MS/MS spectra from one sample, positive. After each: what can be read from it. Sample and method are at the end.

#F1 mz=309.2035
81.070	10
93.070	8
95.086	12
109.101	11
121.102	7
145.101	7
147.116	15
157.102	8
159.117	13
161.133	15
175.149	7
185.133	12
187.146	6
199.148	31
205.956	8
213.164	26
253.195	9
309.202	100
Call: Low-mass fragments fit 109.101 C8H13+, 95.086 C7H11+, 93.070 C7H9+, 81.070 C6H9+. No confident formula. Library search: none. tR 4.7 min.

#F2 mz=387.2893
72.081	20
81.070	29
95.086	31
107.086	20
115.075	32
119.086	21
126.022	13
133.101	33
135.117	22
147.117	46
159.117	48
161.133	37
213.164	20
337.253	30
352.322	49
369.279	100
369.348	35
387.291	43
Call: [M+H-2H2O]+ of C25H42O5; probably COC(=O)CCC(C)C1CCC2C3C(O)C(O)C4CC(O)CCC4(C)C3CCC12C or a near isomer. Likely class: Steroids and steroid derivatives. tR 5.2 min.
Candidates, with the chance of each: COC(=O)CCC(C)C1CCC2C3C(O)C(O)C4CC(O)CCC4(C)C3CCC12C as [M+H-2H2O]+ 0.22; COC(=O)CCC(C)C1CCC2C3C(O)CC4(O)CC(O)CCC4(C)C3CCC12C as [M+H-2H2O]+ 0.08; COC(=O)CCC(C)C1CCC2C3CC(=O)C4CC(O)CCC4(C)C3CCC12C as [M+H-H2O]+ 0.04; other 0.66
Assigned peaks: 387.291 C25H39O3+ (precursor); 369.279 C25H37O2+ (H2O lost); 337.253 C24H33O+ (CH6O2 lost); 213.164 C16H21+ (C9H18O3 lost); 161.133 C12H17+; 159.117 C12H15+; 147.117 C11H15+; 135.117 C10H15+; 133.101 C10H13+; 119.086 C9H11+; 115.075 C6H11O2+; 107.086 C8H11+; 95.086 C7H11+; 81.070 C6H9+

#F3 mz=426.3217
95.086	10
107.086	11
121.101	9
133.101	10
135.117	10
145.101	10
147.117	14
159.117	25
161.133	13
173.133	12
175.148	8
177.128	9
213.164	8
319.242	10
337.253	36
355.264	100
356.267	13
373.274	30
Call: [M+NH4]+ of C24H40O5, probably Muricholic acid, CC(CCC(=O)O)C1CCC2C3C(O)C(O)C4CC(O)CCC4(C)C3CCC12C. tR 4.5 min.
Candidates for C24H40O5 [M+NH4]+, with the chance of each: Muricholic acid, CC(CCC(=O)O)C1CCC2C3C(O)C(O)C4CC(O)CCC4(C)C3CCC12C 0.73; CC(CCC(=O)O)C1CCC2C3C(O)CC4CC(O)CCC4(C)C3C(O)CC12C 0.05; other 0.22
Assigned peaks: 373.274 C24H37O3+ (2 H2O + NH3 lost); 355.264 C24H35O2+ (H9NO3 lost); 337.253 C24H33O+ (H11NO4 lost); 213.164 C16H21+; 177.128 C12H17O+; 175.148 C13H19+; 173.133 C13H17+; 161.133 C12H17+; 159.117 C12H15+; 147.117 C11H15+; 145.101 C11H13+; 135.117 C10H15+; 133.101 C10H13+; 121.101 C9H13+; 107.086 C8H11+; 95.086 C7H11+

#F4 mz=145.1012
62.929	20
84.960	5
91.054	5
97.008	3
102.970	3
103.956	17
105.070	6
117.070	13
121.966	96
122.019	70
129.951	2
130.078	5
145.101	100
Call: The ion is C11H13+. A better scan would help confirm this. Much of the strong signal is not assigned to this ion. tR 5.1 min.

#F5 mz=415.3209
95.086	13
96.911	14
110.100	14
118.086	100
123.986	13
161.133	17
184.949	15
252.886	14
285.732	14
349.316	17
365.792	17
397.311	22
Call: Tentative composition C27H43O3+. tR 5.2 min.

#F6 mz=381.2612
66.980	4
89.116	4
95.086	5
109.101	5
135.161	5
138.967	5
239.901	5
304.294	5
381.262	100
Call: Tentative composition C20H38NaO5+. A better scan would help confirm this. tR 4.5 min.

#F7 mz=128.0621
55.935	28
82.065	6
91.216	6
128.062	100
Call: Reads as inorganic or metal-containing ion. A better scan would help confirm this. tR 4.7 min.

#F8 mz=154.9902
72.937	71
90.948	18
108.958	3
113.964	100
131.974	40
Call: Reads as inorganic or metal-containing ion. tR 4.9 min.

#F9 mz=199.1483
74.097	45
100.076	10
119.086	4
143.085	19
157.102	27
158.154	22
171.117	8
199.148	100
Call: The ion is C15H19+. A better scan would help confirm this. tR 4.6 min.

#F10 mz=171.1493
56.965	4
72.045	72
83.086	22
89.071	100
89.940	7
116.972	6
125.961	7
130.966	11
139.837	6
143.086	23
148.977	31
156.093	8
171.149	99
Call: [M+H]+ of C9H18N2O; best candidate, uncertain: 3-Cyclohexyl-1,1-dimethylurea, CN(C)C(=O)NC1CCCCC1. tR 5.2 min.
Candidates for C9H18N2O [M+H]+, with the chance of each: 3-Cyclohexyl-1,1-dimethylurea, CN(C)C(=O)NC1CCCCC1 0.55; other 0.45
Assigned peaks: 171.149 C9H19N2O+ (precursor); 89.071 C3H9N2O+ (C6H10 lost); 83.086 C6H11+ (C3H8N2O lost); 72.045 C3H6NO+ (C6H13N lost)

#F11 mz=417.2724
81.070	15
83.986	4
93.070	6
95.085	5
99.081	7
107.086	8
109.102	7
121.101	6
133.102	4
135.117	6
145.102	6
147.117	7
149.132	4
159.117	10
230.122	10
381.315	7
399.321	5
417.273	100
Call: Tentative composition C22H38N2NaO4+. This ion alone may not settle the call. tR 4.5 min.
Assigned peaks: 417.273 C22H38N2NaO4+ (precursor); 159.117 C12H15+; 149.132 C11H17+; 147.117 C11H15+; 145.102 C11H13+; 135.117 C10H15+; 133.102 C10H13+; 121.101 C9H13+; 109.102 C8H13+; 107.086 C8H11+; 99.081 C6H11O+; 95.085 C7H11+; 93.070 C7H9+; 81.070 C6H9+

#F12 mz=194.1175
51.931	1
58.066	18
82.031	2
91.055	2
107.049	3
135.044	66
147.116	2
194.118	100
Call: [M]+ of C11H16NO2; best candidate, uncertain: (4-carboxyphenyl)methyl-trimethylazanium, C[N+](C)(C)Cc1ccc(C(=O)O)cc1. tR 4.8 min.
Candidates for C11H16NO2 [M]+, with the chance of each: (4-carboxyphenyl)methyl-trimethylazanium, C[N+](C)(C)Cc1ccc(C(=O)O)cc1 0.58; (3-carboxyphenyl)methyl-trimethylazanium, C[N+](C)(C)Cc1cccc(C(=O)O)c1 0.06; other 0.36
Assigned peaks: 194.118 C11H16NO2+ (precursor); 135.044 C8H7O2+ (C3H9N lost); 107.049 C7H7O+ (C4H9NO lost); 58.066 C3H8N+ (C8H8O2 lost)

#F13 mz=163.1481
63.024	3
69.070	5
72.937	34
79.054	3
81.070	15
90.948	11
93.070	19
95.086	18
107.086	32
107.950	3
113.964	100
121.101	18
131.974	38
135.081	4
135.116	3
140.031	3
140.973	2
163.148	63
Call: The ion is C12H19+. A better scan would help confirm this. Much of the strong signal is not assigned to this ion. tR 5.3 min.

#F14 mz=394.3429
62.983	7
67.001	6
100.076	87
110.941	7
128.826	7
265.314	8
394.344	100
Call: Ion C23H44N3O2+, likely [M+H]+ of C23H43N3O2; structure open. A better scan would help confirm this. tR 4.9 min.
Candidates for C23H43N3O2 [M+H]+, with the chance of each: CCCCCC=CCC=CCCCC(=O)NCCCCNCCCNC(C)=O (in silico) 0.12; other 0.88
Assigned peaks: 394.344 C23H44N3O2+ (precursor); 100.076 C5H10NO+

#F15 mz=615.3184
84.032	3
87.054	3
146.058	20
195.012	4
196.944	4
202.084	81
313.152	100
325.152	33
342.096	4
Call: [M+Na]+ of C33H44N4O6, probably Urobilinogen, CCC1=C(C)C(Cc2[nH]c(Cc3[nH]c(CC4NC(=O)C(C)=C4CC)c(C)c3CCC(=O)O)c(CCC(=O)O)c2C)NC1=O. tR 5.1 min.
Candidates for C33H44N4O6 [M+Na]+, with the chance of each: Urobilinogen, CCC1=C(C)C(Cc2[nH]c(Cc3[nH]c(CC4NC(=O)C(C)=C4CC)c(C)c3CCC(=O)O)c(CCC(=O)O)c2C)NC1=O 0.73; CCC1=C(C)C(Cc2[nH]c(Cc3[nH]c(CC4NC(=O)C(CC)=C4C)c(C)c3CCC(=O)O)c(CCC(=O)O)c2C)NC1=O 0.08; other 0.19
Assigned peaks: 202.084 C10H13NNaO2+; 195.012 C4H4N4NaO4+; 146.058 C7H9NNaO+

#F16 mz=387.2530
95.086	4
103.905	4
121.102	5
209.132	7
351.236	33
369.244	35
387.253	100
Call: [M+H]+ of C24H34O4; best candidate, uncertain: Bufalin, CC12CCC(O)CC1CCC1C2CCC2(C)C(c3ccc(=O)oc3)CCC12O. tR 4.5 min.
Candidates for C24H34O4 [M+H]+, with the chance of each: Bufalin, CC12CCC(O)CC1CCC1C2CCC2(C)C(c3ccc(=O)oc3)CCC12O 0.56; 1,7-Dioxo-5beta-chol-2-en-24-oic acid, CC(CCC(=O)O)C1CCC2C3C(=O)CC4CC=CC(=O)C4(C)C3CCC12C 0.05; 3,12-Dioxo-5beta-chol-14-en-24-oic Acid, CC(CCC(=O)O)C1CC=C2C3CCC4CC(=O)CCC4(C)C3CC(=O)C21C 0.03; other 0.36
Assigned peaks: 387.253 C24H35O4+ (precursor); 369.244 C24H33O3+ (H2O lost); 209.132 C16H17+ (C8H18O4 lost); 121.102 C9H13+; 95.086 C7H11+

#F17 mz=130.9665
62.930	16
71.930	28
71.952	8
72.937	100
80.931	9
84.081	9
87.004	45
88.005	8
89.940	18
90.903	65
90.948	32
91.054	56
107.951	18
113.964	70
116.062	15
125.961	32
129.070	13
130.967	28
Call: Reads as inorganic or metal-containing ion. tR 5.3 min.

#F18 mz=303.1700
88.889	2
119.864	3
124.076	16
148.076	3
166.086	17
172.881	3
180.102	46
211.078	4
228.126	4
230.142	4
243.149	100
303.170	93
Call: Ion C17H23N2O3+, likely [M+H]+ of C17H22N2O3; structure open. Likely class: Tetrapyrroles and derivatives. tR 4.6 min.
Candidates for C17H22N2O3 [M+H]+, with the chance of each: CCC1=C(C)C(=O)NC1=Cc1[nH]c(C)c(CCC(=O)O)c1C 0.17; CCC1=C(C)C(=O)NC1=Cc1[nH]c(C)c(CC(=O)OC)c1C 0.04; C=CC1=C(C)C(Cc2[nH]cc(CCC(=O)OC)c2C)NC1=O 0.04; other 0.75
Assigned peaks: 303.170 C17H23N2O3+ (precursor); 243.149 C15H19N2O+ (C2H4O2 lost); 180.102 C10H14NO2+ (C7H9NO lost); 166.086 C9H12NO2+ (C8H11NO lost); 124.076 C7H10NO+ (C10H13NO2 lost)

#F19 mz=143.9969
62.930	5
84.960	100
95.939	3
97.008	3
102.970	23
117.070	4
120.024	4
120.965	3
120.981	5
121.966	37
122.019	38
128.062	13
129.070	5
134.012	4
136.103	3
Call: Reads as inorganic or metal-containing ion. tR 4.8 min.

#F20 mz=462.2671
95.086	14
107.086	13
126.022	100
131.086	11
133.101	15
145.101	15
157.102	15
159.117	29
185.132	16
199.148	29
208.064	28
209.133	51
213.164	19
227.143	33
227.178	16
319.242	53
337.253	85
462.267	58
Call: Tentative composition C26H40NO4S+. tR 4.5 min.
Assigned peaks: 462.267 C26H40NO4S+ (precursor); 337.253 C24H33O+ (C2H7NO3S lost); 319.242 C24H31+ (C2H9NO4S lost); 227.143 C16H19O+; 213.164 C16H21+; 209.133 C16H17+; 208.064 C7H14NO4S+; 199.148 C15H19+; 185.132 C14H17+; 159.117 C12H15+; 157.102 C12H13+; 145.101 C11H13+; 133.101 C10H13+; 131.086 C10H11+; 126.022 C2H8NO3S+; 107.086 C8H11+; 95.086 C7H11+

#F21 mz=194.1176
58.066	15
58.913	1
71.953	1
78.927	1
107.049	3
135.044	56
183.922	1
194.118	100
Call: [M]+ of C11H16NO2; best candidate, uncertain: (4-carboxyphenyl)methyl-trimethylazanium, C[N+](C)(C)Cc1ccc(C(=O)O)cc1. tR 5.3 min.
Candidates for C11H16NO2 [M]+, with the chance of each: (4-carboxyphenyl)methyl-trimethylazanium, C[N+](C)(C)Cc1ccc(C(=O)O)cc1 0.58; (3-carboxyphenyl)methyl-trimethylazanium, C[N+](C)(C)Cc1cccc(C(=O)O)c1 0.06; other 0.36
Assigned peaks: 194.118 C11H16NO2+ (precursor); 135.044 C8H7O2+ (C3H9N lost); 107.049 C7H7O+ (C4H9NO lost); 58.066 C3H8N+ (C8H8O2 lost)

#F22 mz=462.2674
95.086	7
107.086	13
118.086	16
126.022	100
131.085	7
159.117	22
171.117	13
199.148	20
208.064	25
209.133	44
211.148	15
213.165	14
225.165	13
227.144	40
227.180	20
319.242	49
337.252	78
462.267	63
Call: Tentative composition C26H40NO4S+. tR 5.0 min.
Assigned peaks: 462.267 C26H40NO4S+ (precursor); 337.252 C24H33O+ (C2H7NO3S lost); 319.242 C24H31+ (C2H9NO4S lost); 227.180 C17H23+; 227.144 C16H19O+; 225.165 C17H21+; 213.165 C16H21+; 211.148 C16H19+; 209.133 C16H17+; 208.064 C7H14NO4S+; 199.148 C15H19+; 171.117 C13H15+; 159.117 C12H15+; 131.085 C10H11+; 126.022 C2H8NO3S+; 118.086 C5H12NO2+; 107.086 C8H11+; 95.086 C7H11+

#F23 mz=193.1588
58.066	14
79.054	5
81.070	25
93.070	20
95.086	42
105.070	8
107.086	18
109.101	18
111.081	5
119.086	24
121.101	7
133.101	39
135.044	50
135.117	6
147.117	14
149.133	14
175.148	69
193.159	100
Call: Ion C13H21O+, likely [M+H]+ of C13H20O; structure open. tR 5.1 min.
Assigned peaks: 193.159 C13H21O+ (precursor); 175.148 C13H19+ (H2O lost); 149.133 C11H17+ (C2H4O lost); 147.117 C11H15+ (C2H6O lost); 135.117 C10H15+ (C3H6O lost); 133.101 C10H13+ (C3H8O lost); 121.101 C9H13+ (C4H8O lost); 119.086 C9H11+ (C4H10O lost); 111.081 C7H11O+ (C6H10 lost); 109.101 C8H13+ (C5H8O lost); 107.086 C8H11+ (C5H10O lost); 105.070 C8H9+ (C5H12O lost); 95.086 C7H11+ (C6H10O lost); 93.070 C7H9+ (C6H12O lost); 81.070 C6H9+ (C7H12O lost); 79.054 C6H7+ (C7H14O lost)

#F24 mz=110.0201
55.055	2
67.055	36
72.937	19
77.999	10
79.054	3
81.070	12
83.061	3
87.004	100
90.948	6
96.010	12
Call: Likely magnesium adduct ion: MgC2H4N3O+. A better scan would help confirm this. tR 4.8 min.

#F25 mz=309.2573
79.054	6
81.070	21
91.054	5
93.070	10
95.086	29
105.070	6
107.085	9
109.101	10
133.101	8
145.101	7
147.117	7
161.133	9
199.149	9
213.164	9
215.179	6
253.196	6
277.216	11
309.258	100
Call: Tentative composition C23H33+. A better scan would help confirm this. tR 5.1 min.
Assigned peaks: 309.258 C23H33+ (precursor); 253.196 C19H25+ (C4H8 lost); 215.179 C16H23+ (C7H10 lost); 213.164 C16H21+ (C7H12 lost); 199.149 C15H19+ (C8H14 lost); 161.133 C12H17+ (C11H16 lost); 147.117 C11H15+ (C12H18 lost); 145.101 C11H13+ (C12H20 lost); 133.101 C10H13+ (C13H20 lost); 109.101 C8H13+; 107.085 C8H11+; 105.070 C8H9+; 95.086 C7H11+; 93.070 C7H9+; 91.054 C7H7+; 81.070 C6H9+; 79.054 C6H7+

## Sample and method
Source: Mus musculus
MS platform: Q Exactive
Sample metadata: method: C18 reverse phase, positive mode, Q Exactive; treatment: vehicle (borate-buffered saline); setting: normal light:dark cycle; latitude and longitude as deposited: 40.10 N, 107.25 W; social defeat: SD; strain: C57BL/6N; material: feces; time: day 62
Project: ONR Primary - Stool
Keywords: GNPS, stool, sleep, metabolomics
